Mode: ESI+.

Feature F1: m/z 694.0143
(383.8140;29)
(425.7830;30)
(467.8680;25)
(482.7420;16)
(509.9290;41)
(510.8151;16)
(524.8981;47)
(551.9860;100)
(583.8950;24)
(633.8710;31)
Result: Reads as inorganic or metal-containing ion. Elutes at 39.2 min.

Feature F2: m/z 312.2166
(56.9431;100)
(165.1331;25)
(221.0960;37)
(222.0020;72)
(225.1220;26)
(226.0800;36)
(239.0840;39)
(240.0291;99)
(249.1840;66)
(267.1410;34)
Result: Best ion formula, uncertain: C17H30NO4+. This scan alone may not settle the call. Some main peaks are unassigned, so the spectrum may be mixed. Elutes at 39.2 min.

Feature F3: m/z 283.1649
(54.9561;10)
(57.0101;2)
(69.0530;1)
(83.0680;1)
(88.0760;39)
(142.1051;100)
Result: Best ion formula, uncertain: C14H23N2O4+. This scan alone may not settle the call. Some main peaks are unassigned, so the spectrum may be mixed. Elutes at 39.2 min.

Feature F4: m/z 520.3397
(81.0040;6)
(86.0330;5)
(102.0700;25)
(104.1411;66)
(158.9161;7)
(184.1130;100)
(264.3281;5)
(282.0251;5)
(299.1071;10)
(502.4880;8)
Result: Best ion formula, uncertain: C26H51NO7P+. This scan alone may not settle the call. Elutes at 39.2 min.

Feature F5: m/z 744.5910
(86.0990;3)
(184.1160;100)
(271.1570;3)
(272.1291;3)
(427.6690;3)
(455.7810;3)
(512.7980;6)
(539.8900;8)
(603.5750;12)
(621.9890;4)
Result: Best ion formula, uncertain: C42H83NO7P+. Some main peaks are unassigned, so the spectrum may be mixed. Elutes at 39.2 min.

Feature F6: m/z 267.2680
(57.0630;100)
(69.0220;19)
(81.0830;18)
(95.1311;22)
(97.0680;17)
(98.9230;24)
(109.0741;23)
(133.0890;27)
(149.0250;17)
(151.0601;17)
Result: No annotation. Elutes at 39.2 min.

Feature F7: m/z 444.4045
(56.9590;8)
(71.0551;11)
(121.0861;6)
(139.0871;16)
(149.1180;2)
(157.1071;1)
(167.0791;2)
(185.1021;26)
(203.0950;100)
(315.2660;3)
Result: Best ion formula, uncertain: C26H54NO4+. This scan alone may not settle the call. Elutes at 39.2 min.

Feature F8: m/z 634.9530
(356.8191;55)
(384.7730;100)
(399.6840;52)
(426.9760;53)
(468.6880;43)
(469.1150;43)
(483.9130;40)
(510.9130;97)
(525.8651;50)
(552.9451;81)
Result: Reads as inorganic or metal-containing ion. Elutes at 39.2 min.

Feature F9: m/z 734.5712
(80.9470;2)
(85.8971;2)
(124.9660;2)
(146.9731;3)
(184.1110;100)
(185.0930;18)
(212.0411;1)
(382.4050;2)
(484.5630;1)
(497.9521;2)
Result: Best ion formula, uncertain: C40H81NO8P+. Likely class: Glycerophospholipids. Elutes at 39.2 min.
Assigned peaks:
- 184.1110: C13H14N+
- 185.0930: C6H18O4P+

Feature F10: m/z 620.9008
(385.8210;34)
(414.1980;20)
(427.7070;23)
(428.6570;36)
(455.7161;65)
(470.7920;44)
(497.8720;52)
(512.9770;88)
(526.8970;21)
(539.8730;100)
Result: Reads as inorganic or metal-containing ion. Elutes at 39.2 min.

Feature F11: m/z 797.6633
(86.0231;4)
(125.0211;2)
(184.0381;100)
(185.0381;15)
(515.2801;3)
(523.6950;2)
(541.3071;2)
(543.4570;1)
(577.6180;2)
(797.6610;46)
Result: Best ion formula, uncertain: C49H90NaO6+. Another ion of the same compound would help confirm this. Elutes at 39.2 min.

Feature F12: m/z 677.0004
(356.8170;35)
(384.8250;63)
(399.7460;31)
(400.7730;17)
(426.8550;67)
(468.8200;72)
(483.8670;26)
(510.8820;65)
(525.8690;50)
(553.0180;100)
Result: Reads as inorganic or metal-containing ion. Elutes at 39.2 min.

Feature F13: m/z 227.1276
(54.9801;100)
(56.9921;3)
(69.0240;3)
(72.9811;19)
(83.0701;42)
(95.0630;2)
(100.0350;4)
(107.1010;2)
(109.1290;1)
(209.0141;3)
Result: Ion formula C12H19O4+; adduct and structure open. This scan alone may not settle the call. Some main peaks are unassigned, so the spectrum may be mixed. Elutes at 39.2 min.

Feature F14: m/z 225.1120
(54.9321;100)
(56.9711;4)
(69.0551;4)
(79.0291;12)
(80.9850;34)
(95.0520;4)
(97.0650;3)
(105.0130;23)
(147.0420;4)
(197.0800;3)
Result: Ion formula C12H17O4+; adduct and structure open. This scan alone may not settle the call. Some main peaks are unassigned, so the spectrum may be mixed. Elutes at 39.2 min.

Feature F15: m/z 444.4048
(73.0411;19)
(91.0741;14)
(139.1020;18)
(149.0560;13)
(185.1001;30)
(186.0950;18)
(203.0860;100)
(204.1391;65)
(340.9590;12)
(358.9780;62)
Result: Best ion formula, uncertain: C26H54NO4+. Some main peaks are unassigned, so the spectrum may be mixed. Elutes at 39.2 min.

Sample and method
Source: Homo sapiens
Instrument: Orbitrap Eclipse
Method: MS/MS in quadrupole linear ion trap
Material: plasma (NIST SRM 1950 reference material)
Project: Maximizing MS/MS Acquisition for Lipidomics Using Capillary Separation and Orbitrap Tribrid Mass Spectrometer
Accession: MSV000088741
